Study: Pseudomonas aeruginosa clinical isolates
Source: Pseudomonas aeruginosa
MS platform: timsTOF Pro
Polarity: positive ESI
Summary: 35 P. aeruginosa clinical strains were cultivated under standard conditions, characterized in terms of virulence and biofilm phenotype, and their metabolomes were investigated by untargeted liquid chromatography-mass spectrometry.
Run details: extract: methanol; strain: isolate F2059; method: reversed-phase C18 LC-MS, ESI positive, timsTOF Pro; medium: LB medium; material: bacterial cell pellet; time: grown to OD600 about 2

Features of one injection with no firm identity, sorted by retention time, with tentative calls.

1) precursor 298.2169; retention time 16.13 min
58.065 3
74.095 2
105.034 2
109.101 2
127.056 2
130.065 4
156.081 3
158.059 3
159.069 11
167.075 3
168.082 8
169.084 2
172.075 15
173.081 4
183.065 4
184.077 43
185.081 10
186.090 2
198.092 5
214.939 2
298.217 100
Formula candidates: C20H28NO+, score 0.84. Top candidate: [M+H]+ of C20H27NO. If C20H28NO+: fragments: 198.092 C13H12NO+, 184.077 C12H10NO+, 172.075 C11H10NO+, 156.081 C11H10N+, 130.065 C9H8N+, 109.101 C8H13+, 105.034 C7H5O+, 58.065 C3H8N+. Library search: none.

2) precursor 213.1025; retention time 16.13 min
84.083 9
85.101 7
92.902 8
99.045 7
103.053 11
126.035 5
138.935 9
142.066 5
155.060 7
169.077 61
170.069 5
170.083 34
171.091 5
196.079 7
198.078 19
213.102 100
C13H13N2O+; most likely C13H12N2O as [M+H]+. No structure assigned. This scan alone may not settle the call.
Chance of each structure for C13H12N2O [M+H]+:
Harmine, COc1ccc2c(c1)[nH]c1c(C)nccc12: 0.39
6-Methoxyharman, COc1ccc2[nH]c3c(C)nccc3c2c1: 0.13
7-methoxy-1-methyl-2H-pyrido[3,4-b]indole, COc1ccc2c3cc[nH]c(C)c-3nc2c1: 0.08
something else: 0.40
Peak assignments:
213.102 = C13H13N2O+ (precursor)
198.078 = C12H10N2O+•
169.077 = C11H9N2+ loss of C2H4O
155.060 = C10H7N2+ loss of C3H6O
142.066 = C10H8N+ loss of C3H5NO
103.053 = C8H7+

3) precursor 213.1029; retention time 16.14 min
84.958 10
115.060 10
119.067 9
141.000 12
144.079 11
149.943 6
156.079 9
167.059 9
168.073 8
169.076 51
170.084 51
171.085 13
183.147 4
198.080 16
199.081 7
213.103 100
Tentatively Harmine, COc1ccc2c(c1)[nH]c1c(C)nccc12 or a related isomer (C13H12N2O, [M+H]+). This scan alone may not settle the call.
Chance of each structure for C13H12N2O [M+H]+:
Harmine, COc1ccc2c(c1)[nH]c1c(C)nccc12: 0.39
6-Methoxyharman, COc1ccc2[nH]c3c(C)nccc3c2c1: 0.13
something else: 0.48
Peak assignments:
213.103 = C13H13N2O+ (precursor)
198.080 = C12H10N2O+•
170.084 = C11H10N2+•
169.076 = C11H9N2+ loss of C2H4O

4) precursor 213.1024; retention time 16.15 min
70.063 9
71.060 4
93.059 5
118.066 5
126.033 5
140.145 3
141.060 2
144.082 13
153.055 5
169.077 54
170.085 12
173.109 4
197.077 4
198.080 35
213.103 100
C13H13N2O+; most likely C13H12N2O as [M+H]+. No structure assigned. This scan alone may not settle the call.
Chance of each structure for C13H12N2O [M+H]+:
6-Methoxyharman, COc1ccc2[nH]c3c(C)nccc3c2c1: 0.30
Harmine, COc1ccc2c(c1)[nH]c1c(C)nccc12: 0.22
something else: 0.48
Peak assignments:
213.103 = C13H13N2O+ (precursor)
198.080 = C12H10N2O+•
169.077 = C11H9N2+ loss of C2H4O
118.066 = C8H8N+ loss of C5H5NO
71.060 = C3H7N2+

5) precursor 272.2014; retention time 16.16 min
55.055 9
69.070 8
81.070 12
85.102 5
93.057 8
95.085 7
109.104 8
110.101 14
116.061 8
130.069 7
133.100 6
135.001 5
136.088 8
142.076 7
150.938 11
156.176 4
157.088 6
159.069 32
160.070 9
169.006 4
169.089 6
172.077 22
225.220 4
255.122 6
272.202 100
Tentatively 2-Nonylquinolin-4(1h)-One, CCCCCCCCCc1cc(=O)c2ccccc2[nH]1 (C18H25NO, [M+H]+). Class: Quinolines and derivatives.
Chance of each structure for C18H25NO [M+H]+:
2-Nonylquinolin-4(1h)-One, CCCCCCCCCc1cc(=O)c2ccccc2[nH]1: 0.52
something else: 0.48
Peak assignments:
272.202 = C18H26NO+ (precursor)
172.077 = C11H10NO+
169.089 = C12H11N+•
159.069 = C10H9NO+•
157.088 = C11H11N+•
136.088 = C9H12O+•
133.100 = C10H13+
93.057 = C6H7N+•
85.102 = C6H13+
81.070 = C6H9+
69.070 = C5H9+
55.055 = C4H7+

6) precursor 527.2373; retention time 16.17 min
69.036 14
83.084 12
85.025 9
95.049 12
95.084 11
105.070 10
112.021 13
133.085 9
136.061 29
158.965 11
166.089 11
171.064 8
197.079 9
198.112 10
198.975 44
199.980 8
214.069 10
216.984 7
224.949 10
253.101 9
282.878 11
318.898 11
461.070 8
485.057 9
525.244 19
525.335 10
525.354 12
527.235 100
Fragments with one fitting formula: 105.070 C8H9+, 95.049 C6H7O+. No confident formula. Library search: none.

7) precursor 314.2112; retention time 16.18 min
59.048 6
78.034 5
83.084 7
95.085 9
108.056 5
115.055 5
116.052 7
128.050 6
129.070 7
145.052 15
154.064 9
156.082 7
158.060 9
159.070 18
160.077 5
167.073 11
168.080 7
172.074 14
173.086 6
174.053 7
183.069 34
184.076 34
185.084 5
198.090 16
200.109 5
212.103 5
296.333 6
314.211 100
Fragments with one fitting formula: 129.070 C10H9+, 128.050 C9H6N+, 108.056 C5H6N3+, 78.034 C5H4N+. No confident formula. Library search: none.

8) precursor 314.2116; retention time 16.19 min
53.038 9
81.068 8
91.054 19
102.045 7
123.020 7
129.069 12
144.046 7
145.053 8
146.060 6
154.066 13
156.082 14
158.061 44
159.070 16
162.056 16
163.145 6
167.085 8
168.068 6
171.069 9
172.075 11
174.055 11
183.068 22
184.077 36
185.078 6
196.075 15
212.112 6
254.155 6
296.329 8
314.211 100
Fragments with one fitting formula: 156.082 C11H10N+, 91.054 C7H7+, 53.038 C4H5+. Often a marker: 91.054 (benzyl or tropylium); isomers are possible. No confident formula. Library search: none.
